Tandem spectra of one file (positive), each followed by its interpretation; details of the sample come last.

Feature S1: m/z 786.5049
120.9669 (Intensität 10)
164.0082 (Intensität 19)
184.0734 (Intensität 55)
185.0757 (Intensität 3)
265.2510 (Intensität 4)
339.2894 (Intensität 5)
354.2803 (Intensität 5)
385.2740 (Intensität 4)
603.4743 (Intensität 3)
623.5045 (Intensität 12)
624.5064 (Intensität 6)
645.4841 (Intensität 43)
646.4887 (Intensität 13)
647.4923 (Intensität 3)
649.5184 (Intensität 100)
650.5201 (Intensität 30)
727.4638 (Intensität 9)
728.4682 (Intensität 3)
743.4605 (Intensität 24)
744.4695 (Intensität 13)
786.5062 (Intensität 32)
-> Tentative composition C43H74NNaO8P+. Likely class: Glycerophospholipids. Estimated probability 0.74. Elutes at 12.2 min.
Peak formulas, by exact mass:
  786.5062 = C43H74NNaO8P+ precursor
  744.4695 = C41H70NaO8P+•
  649.5184 = C41H70NaO4+ (loss of C2H4NO4P)
  354.2803 = C24H36NO+
  339.2894 = C21H39O3+
  265.2510 = C16H34NaO+
  164.0082 = C2H8NNaO4P+

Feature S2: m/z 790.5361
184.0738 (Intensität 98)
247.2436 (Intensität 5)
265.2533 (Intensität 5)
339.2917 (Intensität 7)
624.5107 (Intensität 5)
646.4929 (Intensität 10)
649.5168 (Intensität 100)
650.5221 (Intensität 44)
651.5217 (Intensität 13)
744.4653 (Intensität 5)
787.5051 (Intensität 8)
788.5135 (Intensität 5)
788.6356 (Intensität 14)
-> Composition C45H77NO8P+; not identified further. Likely class: Glycerophospholipids. Estimated probability 1.00. Elutes at 12.5 min.
Peak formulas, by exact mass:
  265.2533 = C18H33O+
  247.2436 = C18H31+

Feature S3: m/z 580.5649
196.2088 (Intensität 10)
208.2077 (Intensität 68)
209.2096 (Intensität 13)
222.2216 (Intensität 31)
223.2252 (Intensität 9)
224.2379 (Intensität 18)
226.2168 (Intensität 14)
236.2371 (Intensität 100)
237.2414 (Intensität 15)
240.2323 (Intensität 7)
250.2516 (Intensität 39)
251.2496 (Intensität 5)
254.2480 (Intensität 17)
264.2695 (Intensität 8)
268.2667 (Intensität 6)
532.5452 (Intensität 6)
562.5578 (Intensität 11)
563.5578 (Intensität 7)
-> Likely the lipid Cer 37:1;O2 (C37H73NO3, [M+H]+). Estimated probability 0.73. Elutes at 12.5 min.
Peak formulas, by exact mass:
  562.5578 = C37H72NO2+ (loss of H2O)
  532.5452 = C36H70NO+ (loss of CH4O2)
  264.2695 = C18H34N+
  254.2480 = C16H32NO+
  240.2323 = C15H30NO+
  236.2371 = C16H30N+
  226.2168 = C14H28NO+
  224.2379 = C15H30N+
  222.2216 = C15H28N+

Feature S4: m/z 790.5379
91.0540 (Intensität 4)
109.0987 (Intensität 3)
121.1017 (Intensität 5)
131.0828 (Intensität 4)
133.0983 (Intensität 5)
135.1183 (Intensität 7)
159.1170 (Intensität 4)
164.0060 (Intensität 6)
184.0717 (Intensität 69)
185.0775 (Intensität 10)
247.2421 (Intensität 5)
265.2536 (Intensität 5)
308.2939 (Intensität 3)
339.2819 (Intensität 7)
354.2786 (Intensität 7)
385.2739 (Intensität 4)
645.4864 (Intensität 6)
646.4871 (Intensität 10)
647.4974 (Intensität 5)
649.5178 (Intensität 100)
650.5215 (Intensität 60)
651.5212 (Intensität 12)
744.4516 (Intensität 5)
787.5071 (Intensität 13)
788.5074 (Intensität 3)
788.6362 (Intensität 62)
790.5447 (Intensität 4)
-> Composition C45H77NO8P+; not identified further. Elutes at 12.6 min.

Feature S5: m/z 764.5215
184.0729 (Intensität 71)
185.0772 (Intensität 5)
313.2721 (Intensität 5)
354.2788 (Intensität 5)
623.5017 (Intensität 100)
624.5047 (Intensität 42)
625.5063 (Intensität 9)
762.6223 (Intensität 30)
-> Composition C43H75NO8P+; not identified further. Elutes at 12.7 min.

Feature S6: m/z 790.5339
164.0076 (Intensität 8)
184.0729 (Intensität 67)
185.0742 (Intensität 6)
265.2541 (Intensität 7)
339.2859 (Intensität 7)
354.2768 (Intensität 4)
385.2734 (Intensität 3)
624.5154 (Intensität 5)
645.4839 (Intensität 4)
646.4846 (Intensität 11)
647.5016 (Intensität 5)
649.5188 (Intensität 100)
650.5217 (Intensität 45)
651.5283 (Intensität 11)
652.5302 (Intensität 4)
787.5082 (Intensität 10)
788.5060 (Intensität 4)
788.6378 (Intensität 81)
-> Tentative composition C43H78NNaO8P+. This spectrum alone may not be enough to confirm it. Estimated probability 0.62. Elutes at 12.7 min.
Peak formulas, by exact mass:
  645.4839 = C34H71NaO7P+ (loss of C9H7NO)
  265.2541 = C18H33O+

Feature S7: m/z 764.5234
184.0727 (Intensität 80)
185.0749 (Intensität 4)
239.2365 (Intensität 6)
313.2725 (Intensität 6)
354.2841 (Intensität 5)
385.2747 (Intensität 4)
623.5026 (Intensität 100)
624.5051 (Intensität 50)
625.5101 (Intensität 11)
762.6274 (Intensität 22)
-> Composition C43H75NO8P+; not identified further. Elutes at 12.7 min.

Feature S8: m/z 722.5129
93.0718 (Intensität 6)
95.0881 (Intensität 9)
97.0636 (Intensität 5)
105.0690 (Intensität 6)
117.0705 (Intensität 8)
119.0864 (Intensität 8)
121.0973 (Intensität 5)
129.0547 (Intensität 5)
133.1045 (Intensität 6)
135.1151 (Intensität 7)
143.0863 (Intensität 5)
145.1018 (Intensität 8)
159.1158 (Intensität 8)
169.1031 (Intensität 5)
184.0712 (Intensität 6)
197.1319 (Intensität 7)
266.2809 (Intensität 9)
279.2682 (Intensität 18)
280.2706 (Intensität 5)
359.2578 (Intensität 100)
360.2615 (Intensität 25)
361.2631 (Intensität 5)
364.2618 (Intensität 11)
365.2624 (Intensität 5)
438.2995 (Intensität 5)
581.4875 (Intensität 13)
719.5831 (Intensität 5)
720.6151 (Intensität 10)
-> Small ions: 145.1018 C11H13+, 143.0863 C11H11+, 119.0864 C9H11+, 117.0705 C9H9+. No confident formula. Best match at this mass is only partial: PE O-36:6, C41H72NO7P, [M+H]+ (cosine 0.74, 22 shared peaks). Elutes at 12.7 min.

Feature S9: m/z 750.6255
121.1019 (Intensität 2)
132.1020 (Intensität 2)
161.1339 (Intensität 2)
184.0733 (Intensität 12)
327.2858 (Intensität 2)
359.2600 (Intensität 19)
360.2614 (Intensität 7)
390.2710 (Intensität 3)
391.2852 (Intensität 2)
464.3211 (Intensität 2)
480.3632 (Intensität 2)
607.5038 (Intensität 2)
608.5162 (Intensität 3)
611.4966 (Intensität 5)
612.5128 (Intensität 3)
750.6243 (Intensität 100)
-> Small ions: 132.1020 C6H14NO2+, 121.1019 C9H13+. No confident formula. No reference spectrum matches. Elutes at 12.7 min.

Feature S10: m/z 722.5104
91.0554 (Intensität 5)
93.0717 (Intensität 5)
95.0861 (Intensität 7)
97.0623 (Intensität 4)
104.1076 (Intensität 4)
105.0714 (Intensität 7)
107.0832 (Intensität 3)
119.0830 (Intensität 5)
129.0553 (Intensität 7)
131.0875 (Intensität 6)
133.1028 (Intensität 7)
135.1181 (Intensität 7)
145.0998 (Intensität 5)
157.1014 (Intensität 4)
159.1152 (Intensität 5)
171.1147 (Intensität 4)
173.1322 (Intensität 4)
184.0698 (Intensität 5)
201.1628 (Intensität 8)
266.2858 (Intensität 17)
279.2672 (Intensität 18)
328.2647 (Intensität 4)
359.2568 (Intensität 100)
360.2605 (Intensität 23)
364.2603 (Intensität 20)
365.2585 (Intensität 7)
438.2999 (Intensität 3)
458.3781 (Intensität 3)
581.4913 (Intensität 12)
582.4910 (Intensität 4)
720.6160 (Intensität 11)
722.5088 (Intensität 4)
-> Neutral losses: C2H8NO4P to 581.4913. Small ions: 129.0553 C6H9O3+, 95.0861 C7H11+. No confident formula. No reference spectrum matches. Elutes at 12.8 min.

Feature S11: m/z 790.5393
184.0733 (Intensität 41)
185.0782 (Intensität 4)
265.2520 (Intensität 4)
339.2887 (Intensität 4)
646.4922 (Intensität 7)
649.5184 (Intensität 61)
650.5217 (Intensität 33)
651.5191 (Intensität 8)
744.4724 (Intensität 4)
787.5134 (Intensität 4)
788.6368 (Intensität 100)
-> Composition C45H77NO8P+; not identified further. Elutes at 12.8 min.

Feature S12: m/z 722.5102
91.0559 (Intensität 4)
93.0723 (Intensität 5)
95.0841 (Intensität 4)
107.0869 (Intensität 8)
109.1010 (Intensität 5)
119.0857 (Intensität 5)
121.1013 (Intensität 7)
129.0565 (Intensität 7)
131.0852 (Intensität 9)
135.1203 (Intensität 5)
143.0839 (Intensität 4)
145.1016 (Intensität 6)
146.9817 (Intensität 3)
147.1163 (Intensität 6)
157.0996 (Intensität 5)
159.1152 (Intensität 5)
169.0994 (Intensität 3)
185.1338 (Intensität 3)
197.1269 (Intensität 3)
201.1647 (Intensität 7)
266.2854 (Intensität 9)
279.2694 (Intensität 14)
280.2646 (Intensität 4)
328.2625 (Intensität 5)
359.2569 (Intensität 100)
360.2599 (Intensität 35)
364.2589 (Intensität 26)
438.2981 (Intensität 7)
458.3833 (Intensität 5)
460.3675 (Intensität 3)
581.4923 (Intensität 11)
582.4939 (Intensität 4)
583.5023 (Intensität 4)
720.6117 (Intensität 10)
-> Neutral losses: C2H8NO4P to 581.4923. Small ions: 145.1016 C11H13+, 121.1013 C9H13+. No confident formula. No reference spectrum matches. Elutes at 12.8 min.

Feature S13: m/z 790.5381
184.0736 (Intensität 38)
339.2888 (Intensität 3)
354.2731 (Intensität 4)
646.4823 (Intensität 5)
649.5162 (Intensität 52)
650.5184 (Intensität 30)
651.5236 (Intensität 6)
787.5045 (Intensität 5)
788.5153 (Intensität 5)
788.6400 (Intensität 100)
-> Composition C45H77NO8P+; not identified further. Elutes at 12.8 min.

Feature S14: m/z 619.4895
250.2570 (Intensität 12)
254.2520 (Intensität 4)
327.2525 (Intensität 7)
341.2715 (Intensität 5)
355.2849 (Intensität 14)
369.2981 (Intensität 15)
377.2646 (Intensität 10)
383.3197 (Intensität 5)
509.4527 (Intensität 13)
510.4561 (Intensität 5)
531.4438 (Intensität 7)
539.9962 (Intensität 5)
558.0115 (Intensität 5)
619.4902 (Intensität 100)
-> Tentative composition C36H68NaO6+. A better scan would help confirm this. Elutes at 12.8 min.

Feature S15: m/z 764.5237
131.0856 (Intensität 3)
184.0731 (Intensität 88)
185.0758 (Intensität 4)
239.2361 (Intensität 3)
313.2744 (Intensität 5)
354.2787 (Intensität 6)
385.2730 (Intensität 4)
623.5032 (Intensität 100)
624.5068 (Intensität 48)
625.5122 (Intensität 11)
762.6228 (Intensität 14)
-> Composition C43H75NO8P+; not identified further. Elutes at 12.9 min.

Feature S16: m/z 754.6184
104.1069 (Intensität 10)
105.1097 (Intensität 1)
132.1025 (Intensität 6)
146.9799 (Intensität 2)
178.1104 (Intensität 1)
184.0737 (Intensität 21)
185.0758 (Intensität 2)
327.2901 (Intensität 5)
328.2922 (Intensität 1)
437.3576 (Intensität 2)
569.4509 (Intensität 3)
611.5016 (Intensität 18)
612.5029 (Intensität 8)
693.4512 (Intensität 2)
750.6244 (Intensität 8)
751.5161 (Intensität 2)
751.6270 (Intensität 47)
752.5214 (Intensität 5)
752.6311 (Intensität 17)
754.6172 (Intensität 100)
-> Small ions: 132.1025 C6H14NO2+, 104.1069 C5H14NO+. No confident formula. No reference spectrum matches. Elutes at 12.9 min.

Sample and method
Source given for the study: food metagenome
Instrument: maXis
Method: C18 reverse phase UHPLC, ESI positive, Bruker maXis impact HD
Setting: solid material, frozen
Extract: ethanol-water (19:1)
Material: Shrimp_cooked_NS_as_to_cooking_method
Project: GFOP - Food - Beverage - Data set 1
